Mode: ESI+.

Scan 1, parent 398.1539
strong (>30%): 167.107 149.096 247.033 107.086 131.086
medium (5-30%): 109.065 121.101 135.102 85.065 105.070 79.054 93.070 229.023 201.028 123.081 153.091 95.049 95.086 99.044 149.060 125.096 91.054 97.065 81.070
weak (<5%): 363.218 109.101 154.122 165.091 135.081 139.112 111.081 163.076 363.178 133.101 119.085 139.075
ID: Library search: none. Formula: undetermined. Low-mass fragments fit 167.107 C10H15O2+, 149.096 C10H13O+, 135.102 C6H15O3+, 131.086 C10H11+, 125.096 C8H13O+, 123.081 C8H11O+, 121.101 C9H13+, 109.065 C7H9O+, 107.086 C8H11+, 105.070 C8H9+, 99.044 C5H7O2+, 97.065 C6H9O+, 95.086 C7H11+, 95.049 C6H7O+, 93.070 C7H9+, 91.054 C7H7+, 85.065 C5H9O+, 81.070 C6H9+, 79.054 C6H7+. It comes off at 8.5 min.

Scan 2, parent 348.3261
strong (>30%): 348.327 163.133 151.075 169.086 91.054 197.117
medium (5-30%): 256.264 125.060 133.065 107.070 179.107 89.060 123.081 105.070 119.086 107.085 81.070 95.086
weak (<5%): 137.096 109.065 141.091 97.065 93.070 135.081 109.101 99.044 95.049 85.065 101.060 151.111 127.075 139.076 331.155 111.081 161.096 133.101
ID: C23H42NO+; most likely C23H42NO as [M]+. No structure assigned. Some main peaks are unassigned, so the spectrum may be mixed. It comes off at 8.5 min.

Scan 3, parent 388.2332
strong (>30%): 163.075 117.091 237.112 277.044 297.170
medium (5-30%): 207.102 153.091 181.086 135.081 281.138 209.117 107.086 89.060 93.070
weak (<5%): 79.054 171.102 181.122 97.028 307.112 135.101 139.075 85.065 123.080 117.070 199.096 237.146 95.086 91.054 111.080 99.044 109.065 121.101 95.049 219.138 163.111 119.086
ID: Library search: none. Tentative formulas, best first: C19H34NO7+ 0.35. Precursor loses C3H9NO2 to 297.170. Low-mass fragments fit 135.081 C9H11O+, 117.091 C6H13O2+, 107.086 C8H11+, 93.070 C7H9+, 89.060 C4H9O2+. It comes off at 8.5 min.

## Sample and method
Source given for the study: environmental samples
MS platform: Q Exactive
Study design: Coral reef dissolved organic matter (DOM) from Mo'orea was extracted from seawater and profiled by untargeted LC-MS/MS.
Method: Q Exactive LC-MS/MS, PPL extract
Setting: coral reef, Mo'orea
Material: seawater DOM (PPL extract)
Dataset: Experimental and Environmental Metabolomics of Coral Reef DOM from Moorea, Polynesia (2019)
